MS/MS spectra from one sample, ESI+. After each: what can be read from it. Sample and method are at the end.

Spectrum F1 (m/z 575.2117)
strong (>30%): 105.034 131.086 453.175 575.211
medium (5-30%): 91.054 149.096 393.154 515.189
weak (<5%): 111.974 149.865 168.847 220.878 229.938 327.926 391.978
Neutral losses: C2H4O2 to 515.189. By mass alone: 131.086 C10H11+, 91.054 C7H7+. Possible markers: 91.054 (benzyl or tropylium). Tentative formulas, best first: C27H36NaO12+ 0.32; C29H35O12+ 0.28. RT = 295 s

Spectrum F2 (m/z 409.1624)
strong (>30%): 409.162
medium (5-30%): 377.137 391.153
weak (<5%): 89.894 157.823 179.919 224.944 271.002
Tentative composition C22H26NaO6+. Confidence 0.87. RT = 302 s.
Fragment ions: 377.137 = C21H22NaO5+ | 391.153 = C22H24NaO5+ | 409.162 = C22H26NaO6+ (precursor)

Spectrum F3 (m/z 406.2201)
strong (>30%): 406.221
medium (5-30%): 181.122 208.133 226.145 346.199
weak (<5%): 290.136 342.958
Neutral losses: C2H4O2 to 346.199. Tentative formulas, best first: C20H33NNaO6+ 0.13. RT = 303 s

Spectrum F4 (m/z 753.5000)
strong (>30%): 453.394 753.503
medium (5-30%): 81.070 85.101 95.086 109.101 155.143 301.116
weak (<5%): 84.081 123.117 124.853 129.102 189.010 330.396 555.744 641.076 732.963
By mass alone: 109.101 C8H13+, 95.086 C7H11+, 85.101 C6H13+, 81.070 C6H9+. RT = 308 s

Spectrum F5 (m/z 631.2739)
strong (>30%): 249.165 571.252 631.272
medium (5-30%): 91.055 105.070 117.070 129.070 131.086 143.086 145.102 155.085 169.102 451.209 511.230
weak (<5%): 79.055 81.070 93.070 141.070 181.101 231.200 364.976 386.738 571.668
C31H44NaO12+; most likely C31H44O12 as [M+Na]+. No structure assigned. Confidence 0.84. RT = 308 s.
Fragment ions: 79.055 = C6H7+ | 81.070 = C6H9+ | 91.055 = C7H7+ | 93.070 = C7H9+ | 105.070 = C8H9+ | 117.070 = C9H9+ | 129.070 = C10H9+ | 131.086 = C10H11+ | 141.070 = C11H9+ | 143.086 = C11H11+ | 145.102 = C11H13+ | 155.085 = C12H11+ | 169.102 = C13H13+ | 181.101 = C14H13+ | 249.165 = C19H21+ | 451.209 = C25H32NaO6+ | 511.230 = C27H36NaO8+ | 571.252 = C29H40NaO10+ | 631.272 = C31H44NaO12+ (precursor)

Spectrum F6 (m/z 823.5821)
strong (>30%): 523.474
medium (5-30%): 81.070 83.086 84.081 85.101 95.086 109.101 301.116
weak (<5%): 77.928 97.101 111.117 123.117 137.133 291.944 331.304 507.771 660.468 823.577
Tentatively CCCCCCCCCCCCCCC(=O)OCC(COP(=O)(O)OCC(O)COC(=O)C(N)CCCCN)OC(=O)CCCCCCCCCCCCCC or a related isomer (C42H83N2O11P, [M+H]+). Likely class: Glycerophospholipids. Confidence 0.52. RT = 314 s.
Chance of each structure for C42H83N2O11P [M+H]+: 0.32 CCCCCCCCCCCCCCC(=O)OCC(COP(=O)(O)OCC(O)COC(=O)C(N)CCCCN)OC(=O)CCCCCCCCCCCCCC | 0.06 CC(C)CCCCCCCCCCCC(=O)OCC(COP(=O)(O)OCC(O)COC(=O)C(N)CCCCN)OC(=O)CCCCCCCCCCCC(C)C (in silico) | 0.62 none of these
Fragment ions: 81.070 = C6H9+ | 83.086 = C6H11+ | 84.081 = C5H10N+ | 85.101 = C6H13+ | 95.086 = C7H11+ | 97.101 = C7H13+ | 109.101 = C8H13+ | 111.117 = C8H15+ | 123.117 = C9H15+ | 823.577 = C42H84N2O11P+ (precursor)

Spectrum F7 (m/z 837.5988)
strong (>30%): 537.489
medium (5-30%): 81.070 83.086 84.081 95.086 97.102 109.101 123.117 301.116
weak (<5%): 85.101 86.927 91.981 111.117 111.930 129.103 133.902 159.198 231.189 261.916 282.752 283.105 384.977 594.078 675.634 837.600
C43H86N2O11P+; most likely C43H85N2O11P as [M+H]+. No structure assigned. Likely class: Glycerophospholipids. Confidence 0.82. RT = 315 s.
Chance of each structure for C43H85N2O11P [M+H]+: 0.17 CCCCCCCCCCCCCCCC(=O)OC(COC(=O)CCCCCCCCCCCCCC)COP(=O)(O)OCC(O)COC(=O)C(N)CCCCN | 0.06 CCCCCCCCCCCCCCCC(=O)OCC(COP(=O)(O)OCC(O)COC(=O)C(N)CCCCN)OC(=O)CCCCCCCCCCCCCC (in silico) | 0.77 none of these
Fragment ions: 81.070 = C6H9+ | 83.086 = C6H11+ | 84.081 = C5H10N+ | 95.086 = C7H11+ | 97.102 = C7H13+ | 109.101 = C8H13+ | 123.117 = C9H15+ | 837.600 = C43H86N2O11P+ (precursor)

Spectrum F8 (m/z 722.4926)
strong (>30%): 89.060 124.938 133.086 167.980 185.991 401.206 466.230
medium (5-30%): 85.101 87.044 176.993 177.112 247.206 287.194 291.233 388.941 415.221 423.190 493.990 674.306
By mass alone: 89.060 C4H9O2+, 87.044 C4H7O2+, 85.101 C6H13+. Possible markers: 89.060 (polyethylene glycol unit). RT = 321 s

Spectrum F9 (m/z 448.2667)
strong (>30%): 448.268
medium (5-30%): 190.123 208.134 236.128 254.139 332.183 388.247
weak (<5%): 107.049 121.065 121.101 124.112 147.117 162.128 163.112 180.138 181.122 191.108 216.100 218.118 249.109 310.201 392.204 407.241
Tentative composition C23H39NNaO6+. A better scan would help confirm this. Confidence 0.71. RT = 323 s.
Fragment ions: 107.049 = C7H7O+ | 147.117 = C11H15+ | 162.128 = C11H16N+ | 163.112 = C11H15O+ | 180.138 = C11H18NO+ | 181.122 = C11H17O2+ | 190.123 = C12H16NO+ | 191.108 = C12H15O2+ | 208.134 = C12H18NO2+ | 218.118 = C13H16NO2+ | 236.128 = C13H18NO3+ | 249.109 = C12H18NaO4+ | 254.139 = C13H20NO4+ | 332.183 = C17H27NNaO4+ | 388.247 = C21H35NNaO4+ | 392.204 = C19H31NNaO6+ | 448.268 = C23H39NNaO6+ (precursor)

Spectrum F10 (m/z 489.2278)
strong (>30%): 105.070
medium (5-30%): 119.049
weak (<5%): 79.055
By mass alone: 105.070 C8H9+. Tentative formulas, best first: C30H33O6+ 0.39. RT = 331 s

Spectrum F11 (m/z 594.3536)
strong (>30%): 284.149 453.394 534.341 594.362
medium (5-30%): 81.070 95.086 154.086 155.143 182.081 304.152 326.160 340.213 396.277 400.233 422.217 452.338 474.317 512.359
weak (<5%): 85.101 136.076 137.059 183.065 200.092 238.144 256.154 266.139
By mass alone: 155.143 C10H19O+, 95.086 C7H11+, 85.101 C6H13+, 81.070 C6H9+. Tentative formulas, best first: C30H54NNaO7P+ 0.35. RT = 335 s

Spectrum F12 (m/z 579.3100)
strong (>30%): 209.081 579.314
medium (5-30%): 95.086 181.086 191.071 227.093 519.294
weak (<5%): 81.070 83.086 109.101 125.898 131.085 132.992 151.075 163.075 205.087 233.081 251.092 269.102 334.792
By mass alone: 109.101 C8H13+, 95.086 C7H11+, 83.086 C6H11+, 81.070 C6H9+. RT = 336 s

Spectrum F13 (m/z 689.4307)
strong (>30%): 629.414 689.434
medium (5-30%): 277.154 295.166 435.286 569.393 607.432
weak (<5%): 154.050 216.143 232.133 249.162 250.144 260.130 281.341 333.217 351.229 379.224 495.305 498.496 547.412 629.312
Tentative composition C36H62N2NaO9+. Confidence 0.57. RT = 343 s.
Fragment ions: 629.414 = C34H58N2NaO7+ | 689.434 = C36H62N2NaO9+ (precursor)

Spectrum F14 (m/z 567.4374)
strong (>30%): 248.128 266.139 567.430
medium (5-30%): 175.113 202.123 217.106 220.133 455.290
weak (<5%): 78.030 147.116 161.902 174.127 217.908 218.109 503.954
Tentative composition C32H59N2O6+. Confidence 0.66. RT = 356 s.
Fragment ions: 175.113 = C12H15O+ | 202.123 = C13H16NO+ | 220.133 = C13H18NO2+ | 248.128 = C14H18NO3+ | 266.139 = C14H20NO4+

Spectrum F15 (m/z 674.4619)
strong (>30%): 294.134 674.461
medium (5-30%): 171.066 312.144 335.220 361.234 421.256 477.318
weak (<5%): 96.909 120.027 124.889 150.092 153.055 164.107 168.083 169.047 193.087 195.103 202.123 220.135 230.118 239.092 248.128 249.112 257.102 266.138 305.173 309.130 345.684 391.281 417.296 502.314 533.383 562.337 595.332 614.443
Neutral losses: C2H4O2 to 614.443. Tentative formulas, best first: C37H65NNaO8+ 0.13. RT = 359 s

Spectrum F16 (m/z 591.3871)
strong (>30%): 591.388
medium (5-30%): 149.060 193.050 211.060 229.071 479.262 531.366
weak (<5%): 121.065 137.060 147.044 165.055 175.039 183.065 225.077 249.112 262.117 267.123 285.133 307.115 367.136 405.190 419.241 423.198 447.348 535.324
Tentative composition C32H56NaO8+. Confidence 0.68. RT = 360 s.
Fragment ions: 121.065 = C8H9O+ | 137.060 = C8H9O2+ | 147.044 = C9H7O2+ | 149.060 = C9H9O2+ | 165.055 = C9H9O3+ | 175.039 = C10H7O3+ | 183.065 = C9H11O4+ | 193.050 = C10H9O4+ | 211.060 = C10H11O5+ | 225.077 = C11H13O5+ | 229.071 = C10H13O6+ | 249.112 = C14H17O4+ | 267.123 = C14H19O5+ | 285.133 = C14H21O6+ | 307.115 = C14H20NaO6+ | 367.136 = C16H24NaO8+ | 405.190 = C20H30NaO7+ | 419.241 = C22H36NaO6+ | 423.198 = C20H32NaO8+ | 447.348 = C28H47O4+ | 479.262 = C24H40NaO8+ | 531.366 = C30H52NaO6+ | 535.324 = C28H48NaO8+ | 591.388 = C32H56NaO8+ (precursor)

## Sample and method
Organism or sample type: Bacillus subtilis
MS platform: Q Exactive
Study design: Bacillus subtilis ALBA01 was compared before (pre-ST) and after (post-ST) coculture with the soil fungus Setophoma terrestris, along with a B. subtilis 3610 wild type and a surfactin (srfAA) knockout. Cells and cell-free supernatants were profiled by LC-MS/MS to find metabolite differences, notably lipopeptides.
Medium: LB
Material: whole cells
Project: Bacilus subtilis fungus interaction II
MassIVE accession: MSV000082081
